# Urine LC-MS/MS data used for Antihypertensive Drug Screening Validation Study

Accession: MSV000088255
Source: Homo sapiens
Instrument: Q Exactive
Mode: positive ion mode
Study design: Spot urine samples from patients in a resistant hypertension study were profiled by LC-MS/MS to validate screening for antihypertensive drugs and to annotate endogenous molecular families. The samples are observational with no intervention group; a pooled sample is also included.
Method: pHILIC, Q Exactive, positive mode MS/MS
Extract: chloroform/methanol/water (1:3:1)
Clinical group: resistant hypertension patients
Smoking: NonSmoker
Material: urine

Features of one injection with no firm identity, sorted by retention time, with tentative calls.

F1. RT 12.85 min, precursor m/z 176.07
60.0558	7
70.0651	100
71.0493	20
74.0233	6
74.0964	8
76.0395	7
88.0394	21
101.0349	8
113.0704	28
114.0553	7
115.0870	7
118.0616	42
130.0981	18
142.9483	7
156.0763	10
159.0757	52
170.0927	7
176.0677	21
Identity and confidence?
Low-mass fragments fit 115.0870 C5H11N2O+, 114.0553 C5H8NO2+, 88.0394 C3H6NO2+, 76.0395 C2H6NO2+, 71.0493 C4H7O+, 70.0651 C4H8N+. No confident formula. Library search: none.

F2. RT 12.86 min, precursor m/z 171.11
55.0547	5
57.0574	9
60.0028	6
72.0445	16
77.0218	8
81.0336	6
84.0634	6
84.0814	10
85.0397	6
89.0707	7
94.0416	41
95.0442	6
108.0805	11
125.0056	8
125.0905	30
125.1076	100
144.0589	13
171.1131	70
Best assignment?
Low-mass fragments fit 89.0707 C3H9N2O+. No confident formula. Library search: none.

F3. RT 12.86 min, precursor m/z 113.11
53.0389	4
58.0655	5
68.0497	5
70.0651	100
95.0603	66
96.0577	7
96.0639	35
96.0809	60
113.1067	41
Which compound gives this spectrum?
No confident formula. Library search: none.

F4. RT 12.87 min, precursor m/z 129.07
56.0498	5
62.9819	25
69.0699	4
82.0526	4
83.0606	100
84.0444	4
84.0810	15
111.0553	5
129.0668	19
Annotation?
No confident formula. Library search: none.

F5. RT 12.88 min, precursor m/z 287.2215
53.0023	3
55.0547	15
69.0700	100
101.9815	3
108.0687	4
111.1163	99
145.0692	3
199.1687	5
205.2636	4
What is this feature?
Low-mass fragments fit 69.0700 C5H9+, 55.0547 C4H7+. No confident formula. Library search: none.

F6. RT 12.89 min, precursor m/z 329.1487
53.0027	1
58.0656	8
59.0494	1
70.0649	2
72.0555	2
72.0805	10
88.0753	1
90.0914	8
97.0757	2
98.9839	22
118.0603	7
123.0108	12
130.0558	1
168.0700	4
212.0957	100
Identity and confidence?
Low-mass fragments fit 90.0914 C4H12NO+, 72.0805 C4H10N+, 58.0656 C3H8N+. No confident formula. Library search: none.

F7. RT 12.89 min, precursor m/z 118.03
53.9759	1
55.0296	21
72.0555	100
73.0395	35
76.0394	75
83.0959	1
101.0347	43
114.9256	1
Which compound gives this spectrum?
Low-mass fragments fit 72.0555 C2H6N3+, 55.0296 C2H3N2+. No confident formula. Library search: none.

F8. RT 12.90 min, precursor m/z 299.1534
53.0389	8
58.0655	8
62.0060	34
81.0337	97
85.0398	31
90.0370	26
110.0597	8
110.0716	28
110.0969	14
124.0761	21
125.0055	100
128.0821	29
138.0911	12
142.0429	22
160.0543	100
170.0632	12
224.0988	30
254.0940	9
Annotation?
Low-mass fragments fit 138.0911 C8H12NO+, 128.0821 C5H10N3O+, 124.0761 C7H10NO+, 110.0969 C7H12N+, 110.0716 C5H8N3+, 110.0597 C6H8NO+, 85.0398 C3H5N2O+, 81.0337 C5H5O+, 58.0655 C3H8N+, 53.0389 C4H5+. No confident formula. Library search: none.

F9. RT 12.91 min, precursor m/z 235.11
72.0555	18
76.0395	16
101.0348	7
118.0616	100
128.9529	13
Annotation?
Low-mass fragments fit 101.0348 C3H5N2O2+, 76.0395 C2H6NO2+. No confident formula. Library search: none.

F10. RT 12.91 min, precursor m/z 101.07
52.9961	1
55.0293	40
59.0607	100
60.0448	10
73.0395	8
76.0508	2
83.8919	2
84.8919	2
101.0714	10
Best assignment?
Low-mass fragments fit 73.0395 C2H5N2O+, 60.0448 C2H6NO+, 59.0607 C2H7N2+, 55.0293 C2H3N2+. No confident formula. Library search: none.

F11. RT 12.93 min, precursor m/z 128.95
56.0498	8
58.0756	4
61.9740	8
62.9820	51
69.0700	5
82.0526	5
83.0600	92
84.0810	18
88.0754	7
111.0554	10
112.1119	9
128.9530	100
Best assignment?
No confident formula. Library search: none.

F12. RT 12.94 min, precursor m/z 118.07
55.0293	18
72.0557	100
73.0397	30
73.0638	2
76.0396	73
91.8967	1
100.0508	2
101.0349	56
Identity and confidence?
No confident formula. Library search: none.

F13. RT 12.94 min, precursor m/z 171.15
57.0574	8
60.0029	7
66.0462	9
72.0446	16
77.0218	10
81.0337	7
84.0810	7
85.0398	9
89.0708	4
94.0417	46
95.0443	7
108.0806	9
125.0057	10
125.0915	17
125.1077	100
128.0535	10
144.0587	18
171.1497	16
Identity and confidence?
Low-mass fragments fit 125.1077 C7H13N2+, 85.0398 C3H5N2O+, 84.0810 C5H10N+, 72.0446 C3H6NO+. No confident formula. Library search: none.

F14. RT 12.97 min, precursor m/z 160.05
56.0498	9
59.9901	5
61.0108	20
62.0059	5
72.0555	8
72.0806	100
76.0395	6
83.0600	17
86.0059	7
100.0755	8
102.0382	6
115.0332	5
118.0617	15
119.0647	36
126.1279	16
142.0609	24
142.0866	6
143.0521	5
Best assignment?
Low-mass fragments fit 83.0600 C4H7N2+, 72.0555 C2H6N3+, 56.0498 C3H6N+. No confident formula. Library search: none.

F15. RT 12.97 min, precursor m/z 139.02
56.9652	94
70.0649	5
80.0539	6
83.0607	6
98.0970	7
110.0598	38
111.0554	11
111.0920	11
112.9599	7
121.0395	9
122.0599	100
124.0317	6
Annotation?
No confident formula. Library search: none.

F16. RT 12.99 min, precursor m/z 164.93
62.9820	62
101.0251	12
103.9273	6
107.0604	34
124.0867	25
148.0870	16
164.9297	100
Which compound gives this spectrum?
No confident formula. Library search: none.

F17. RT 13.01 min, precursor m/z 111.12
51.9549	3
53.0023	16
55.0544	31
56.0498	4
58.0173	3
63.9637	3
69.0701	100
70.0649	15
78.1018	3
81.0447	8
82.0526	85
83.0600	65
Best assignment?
No confident formula. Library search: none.

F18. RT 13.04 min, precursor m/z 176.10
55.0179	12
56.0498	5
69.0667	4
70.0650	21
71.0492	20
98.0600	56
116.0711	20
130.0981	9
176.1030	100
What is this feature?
No confident formula. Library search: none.

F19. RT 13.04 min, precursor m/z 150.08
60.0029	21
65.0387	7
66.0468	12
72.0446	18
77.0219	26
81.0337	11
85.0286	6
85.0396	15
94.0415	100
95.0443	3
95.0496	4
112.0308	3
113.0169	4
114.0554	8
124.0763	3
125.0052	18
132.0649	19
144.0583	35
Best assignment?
Low-mass fragments fit 85.0396 C3H5N2O+, 81.0337 C5H5O+. No confident formula. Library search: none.

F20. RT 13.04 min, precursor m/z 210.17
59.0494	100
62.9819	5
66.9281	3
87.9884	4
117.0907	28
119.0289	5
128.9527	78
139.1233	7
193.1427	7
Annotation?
Low-mass fragments fit 139.1233 C8H15N2+. No confident formula. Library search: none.

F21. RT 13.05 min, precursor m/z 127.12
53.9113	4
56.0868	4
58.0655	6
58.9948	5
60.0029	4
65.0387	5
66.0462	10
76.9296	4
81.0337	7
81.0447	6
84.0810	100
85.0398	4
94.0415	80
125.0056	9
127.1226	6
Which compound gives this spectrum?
No confident formula. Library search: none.

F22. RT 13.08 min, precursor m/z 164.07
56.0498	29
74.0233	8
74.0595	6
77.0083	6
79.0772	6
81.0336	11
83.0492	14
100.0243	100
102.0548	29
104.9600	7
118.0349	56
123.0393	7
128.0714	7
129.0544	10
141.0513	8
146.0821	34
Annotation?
Low-mass fragments fit 102.0548 C4H8NO2+, 83.0492 C5H7O+, 81.0336 C5H5O+, 56.0498 C3H6N+. No confident formula. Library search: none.

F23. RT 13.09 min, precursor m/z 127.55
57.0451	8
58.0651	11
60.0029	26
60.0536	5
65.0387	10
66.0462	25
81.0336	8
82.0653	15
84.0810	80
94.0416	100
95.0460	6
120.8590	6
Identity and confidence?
No confident formula. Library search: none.

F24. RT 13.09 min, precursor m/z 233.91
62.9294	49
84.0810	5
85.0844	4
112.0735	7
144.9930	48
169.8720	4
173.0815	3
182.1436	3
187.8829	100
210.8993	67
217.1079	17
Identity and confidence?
Likely inorganic or metal-containing ion. Estimated probability 0.80.

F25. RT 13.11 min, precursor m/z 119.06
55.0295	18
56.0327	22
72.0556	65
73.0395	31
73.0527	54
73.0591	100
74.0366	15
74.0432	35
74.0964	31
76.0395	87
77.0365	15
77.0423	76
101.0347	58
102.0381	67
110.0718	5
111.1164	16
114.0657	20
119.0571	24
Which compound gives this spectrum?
Low-mass fragments fit 55.0295 C2H3N2+. No confident formula. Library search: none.
